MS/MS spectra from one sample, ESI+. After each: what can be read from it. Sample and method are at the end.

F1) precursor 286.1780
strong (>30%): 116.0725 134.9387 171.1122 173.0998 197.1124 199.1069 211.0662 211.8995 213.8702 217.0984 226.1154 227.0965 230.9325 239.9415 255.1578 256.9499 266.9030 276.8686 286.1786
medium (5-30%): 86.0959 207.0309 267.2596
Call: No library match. No confident formula. Low-mass fragments fit 116.0725 C5H10NO2+, 86.0959 C5H12N+. Retention time: 2.0 min.

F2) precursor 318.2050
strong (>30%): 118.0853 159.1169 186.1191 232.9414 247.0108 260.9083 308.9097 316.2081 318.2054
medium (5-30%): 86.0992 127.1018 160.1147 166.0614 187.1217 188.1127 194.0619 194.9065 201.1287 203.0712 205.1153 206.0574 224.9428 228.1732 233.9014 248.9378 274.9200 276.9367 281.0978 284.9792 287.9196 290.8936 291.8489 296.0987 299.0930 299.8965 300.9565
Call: Best ion formula, uncertain: C19H28NO3+. The call may need more than this one scan. Much of the strong signal is not assigned to this ion. Retention time: 2.2 min.

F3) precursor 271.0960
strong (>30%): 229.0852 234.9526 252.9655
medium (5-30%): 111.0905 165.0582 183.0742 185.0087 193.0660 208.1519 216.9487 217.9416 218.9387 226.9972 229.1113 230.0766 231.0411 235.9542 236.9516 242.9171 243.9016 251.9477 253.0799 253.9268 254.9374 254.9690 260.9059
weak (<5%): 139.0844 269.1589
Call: Best ion formula, uncertain: C11H15N2O6+. A better scan would help confirm this. Much of the strong signal is not assigned to this ion. Retention time: 2.0 min.

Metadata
Organism or sample type: Homo sapiens
Acquired on: maXis
Material: facial skin swab
Extract: ethanol-water 1:1
Method: C18 reverse phase, ESI positive, maXis
Clinical group: healthy
Study: Shiseido skin samples
Tags: skin, beauty products
